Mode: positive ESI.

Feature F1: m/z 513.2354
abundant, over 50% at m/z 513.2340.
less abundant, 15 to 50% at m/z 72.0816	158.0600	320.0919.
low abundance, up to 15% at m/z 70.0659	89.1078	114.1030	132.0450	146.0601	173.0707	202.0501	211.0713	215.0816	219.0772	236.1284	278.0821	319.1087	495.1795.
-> Low-mass fragments fit 114.1030 C5H12N3+, 89.1078 C4H13N2+. Energy setting: 27.5.

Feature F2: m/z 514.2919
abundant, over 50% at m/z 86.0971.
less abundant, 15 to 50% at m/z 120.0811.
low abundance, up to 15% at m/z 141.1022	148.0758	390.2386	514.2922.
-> Low-mass fragments fit 120.0811 C8H10N+, 86.0971 C5H12N+. Possible markers: 120.0811 (phenylalanine immonium), 86.0971 (leucine or isoleucine immonium). Ranked ion formulas (unconfirmed): C28H40N3O6+ (86% of fragment height). Energy setting: 27.5.

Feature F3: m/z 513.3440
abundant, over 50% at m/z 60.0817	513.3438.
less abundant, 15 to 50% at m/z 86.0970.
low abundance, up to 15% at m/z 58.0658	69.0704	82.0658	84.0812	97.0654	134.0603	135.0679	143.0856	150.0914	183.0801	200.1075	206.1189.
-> Low-mass fragments fit 150.0914 C9H12NO+, 97.0654 C6H9O+, 86.0970 C5H12N+, 82.0658 C5H8N+. Possible markers: 86.0970 (leucine or isoleucine immonium). Energy setting: 27.5.

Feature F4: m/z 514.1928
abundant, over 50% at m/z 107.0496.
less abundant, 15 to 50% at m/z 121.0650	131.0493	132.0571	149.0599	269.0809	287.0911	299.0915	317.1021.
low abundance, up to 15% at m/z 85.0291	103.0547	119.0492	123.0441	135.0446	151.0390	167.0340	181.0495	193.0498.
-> Ion C23H32NO12+, likely [M+NH4]+ of C23H28O12; structure open. Energy setting: 27.5.
Peak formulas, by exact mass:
m/z 85.0291 C4H5O2+
m/z 103.0547 C8H7+
m/z 107.0496 C7H7O+
m/z 119.0492 C8H7O+
m/z 121.0650 C8H9O+
m/z 123.0441 C7H7O2+
m/z 131.0493 C9H7O+
m/z 132.0571 C9H8O+•
m/z 135.0446 C8H7O2+
m/z 149.0599 C9H9O2+
m/z 151.0390 C8H7O3+
m/z 167.0340 C8H7O4+
m/z 181.0495 C9H9O4+
m/z 193.0498 C10H9O4+
m/z 269.0809 C16H13O4+
m/z 287.0911 C16H15O5+
m/z 317.1021 C17H17O6+
Possible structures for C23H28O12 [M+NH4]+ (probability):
10-O-Vanilloylaucubin, COc1cc(C(=O)OCC2=CC(O)C3C=COC(OC4OC(CO)C(O)C(O)C4O)C23)ccc1O, p=0.20
COc1cc(C(=O)OCC2=CC3C(OC4OC(CO)C(O)C(O)C4O)OC=CC3C2O)ccc1O, p=0.03
not listed, p=0.77

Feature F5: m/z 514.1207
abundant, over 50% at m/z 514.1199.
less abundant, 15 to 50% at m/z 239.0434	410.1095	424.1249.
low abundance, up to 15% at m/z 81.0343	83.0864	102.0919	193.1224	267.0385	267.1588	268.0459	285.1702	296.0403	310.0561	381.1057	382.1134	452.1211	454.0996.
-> Neutral losses: C2H4O2 to 454.0996. Low-mass fragments fit 102.0919 C5H12NO+. Energy setting: 27.5.

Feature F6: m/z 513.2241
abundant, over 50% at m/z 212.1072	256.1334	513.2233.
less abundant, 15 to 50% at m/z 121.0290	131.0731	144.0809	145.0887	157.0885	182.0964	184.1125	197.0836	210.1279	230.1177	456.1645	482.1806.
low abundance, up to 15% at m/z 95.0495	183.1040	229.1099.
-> Low-mass fragments fit 144.0809 C10H10N+, 95.0495 C6H7O+. Ranked ion formulas (unconfirmed): C27H33N2O8+ (100% of fragment height). Energy setting: 27.5.

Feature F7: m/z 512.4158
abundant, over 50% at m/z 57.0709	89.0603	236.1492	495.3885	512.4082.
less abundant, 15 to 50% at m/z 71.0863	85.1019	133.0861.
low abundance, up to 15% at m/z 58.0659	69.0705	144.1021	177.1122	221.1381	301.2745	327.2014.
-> Low-mass fragments fit 133.0861 C6H13O3+, 89.0603 C4H9O2+, 85.1019 C6H13+, 69.0705 C5H9+. Possible markers: 133.0861 (polyethylene glycol unit), 89.0603 (polyethylene glycol unit). Energy setting: 27.5.

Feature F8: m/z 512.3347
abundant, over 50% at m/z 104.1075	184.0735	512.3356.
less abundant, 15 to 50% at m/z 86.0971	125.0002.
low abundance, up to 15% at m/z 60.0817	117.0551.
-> A weak lead: LPC 16:0;O, C24H50NO8P, [M+H]+. Energy setting: 27.5.
Peak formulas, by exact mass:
m/z 60.0817 C3H10N+
m/z 86.0971 C5H12N+
m/z 104.1075 C5H14NO+
m/z 125.0002 C2H6O4P+
m/z 184.0735 C5H15NO4P+
m/z 512.3356 precursor

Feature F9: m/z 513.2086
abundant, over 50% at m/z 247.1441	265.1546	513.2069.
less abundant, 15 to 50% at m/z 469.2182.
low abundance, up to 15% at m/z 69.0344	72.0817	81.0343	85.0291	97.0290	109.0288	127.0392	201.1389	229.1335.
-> Neutral losses: CO2 to 469.2182. Ranked ion formulas (unconfirmed): C23H33N2O11+ (82% of fragment height). Assuming C23H33N2O11+: assigned ions: 469.2182 C22H33N2O9+, 265.1546 C14H21N2O3+, 247.1441 C14H19N2O2+, 229.1335 C14H17N2O+, 201.1389 C13H17N2+, 127.0392 C6H7O3+, 109.0288 C6H5O2+, 85.0291 C4H5O2+, 81.0343 C5H5O+, 69.0344 C4H5O+. Energy setting: 27.5.

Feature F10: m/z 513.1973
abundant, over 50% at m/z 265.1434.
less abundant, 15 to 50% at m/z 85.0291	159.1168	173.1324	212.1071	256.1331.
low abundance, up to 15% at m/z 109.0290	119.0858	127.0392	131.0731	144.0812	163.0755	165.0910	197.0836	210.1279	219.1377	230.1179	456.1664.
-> Tentative composition C24H33O12+. Energy setting: 27.5.
Peak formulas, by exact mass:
m/z 85.0291 C4H5O2+
m/z 109.0290 C6H5O2+
m/z 119.0858 C9H11+
m/z 127.0392 C6H7O3+
m/z 159.1168 C12H15+
m/z 163.0755 C10H11O2+
m/z 165.0910 C10H13O2+
m/z 173.1324 C13H17+
m/z 219.1377 C14H19O2+
m/z 265.1434 C15H21O4+

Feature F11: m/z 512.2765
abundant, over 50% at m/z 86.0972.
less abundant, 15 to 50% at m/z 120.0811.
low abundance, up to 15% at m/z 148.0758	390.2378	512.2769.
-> Low-mass fragments fit 120.0811 C8H10N+, 86.0972 C5H12N+. Possible markers: 120.0811 (phenylalanine immonium), 86.0972 (leucine or isoleucine immonium). Energy setting: 27.5.

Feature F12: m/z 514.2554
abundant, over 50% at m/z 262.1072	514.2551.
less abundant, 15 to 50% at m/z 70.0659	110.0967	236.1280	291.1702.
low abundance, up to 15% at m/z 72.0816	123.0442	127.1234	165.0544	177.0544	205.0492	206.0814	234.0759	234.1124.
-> Low-mass fragments fit 123.0442 C7H7O2+, 110.0967 C7H12N+. Ranked ion formulas (unconfirmed): C27H36N3O7+ (84% of fragment height). Energy setting: 27.5.

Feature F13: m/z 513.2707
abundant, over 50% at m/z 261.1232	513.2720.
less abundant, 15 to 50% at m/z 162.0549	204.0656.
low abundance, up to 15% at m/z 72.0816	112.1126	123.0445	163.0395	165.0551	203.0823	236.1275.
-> Ranked ion formulas (unconfirmed): C27H37N4O6+ (83% of fragment height). Energy setting: 27.5.

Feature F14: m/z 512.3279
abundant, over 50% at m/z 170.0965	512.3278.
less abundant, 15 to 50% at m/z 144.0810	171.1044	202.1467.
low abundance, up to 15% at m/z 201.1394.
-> Low-mass fragments fit 170.0965 C12H12N+, 144.0810 C10H10N+. Ranked ion formulas (unconfirmed): C33H42N3O2+ (90% of fragment height). Energy setting: 27.5.

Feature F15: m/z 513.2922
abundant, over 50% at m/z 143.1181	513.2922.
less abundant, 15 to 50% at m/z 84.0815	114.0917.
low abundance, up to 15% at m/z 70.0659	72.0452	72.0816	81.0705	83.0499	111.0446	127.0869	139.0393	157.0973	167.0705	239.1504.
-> Low-mass fragments fit 143.1181 C7H15N2O+, 114.0917 C6H12NO+, 111.0446 C6H7O2+. Energy setting: 27.5.

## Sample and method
Source given for the study: Selaginella moellendorffii
Acquired on: Q Exactive
Data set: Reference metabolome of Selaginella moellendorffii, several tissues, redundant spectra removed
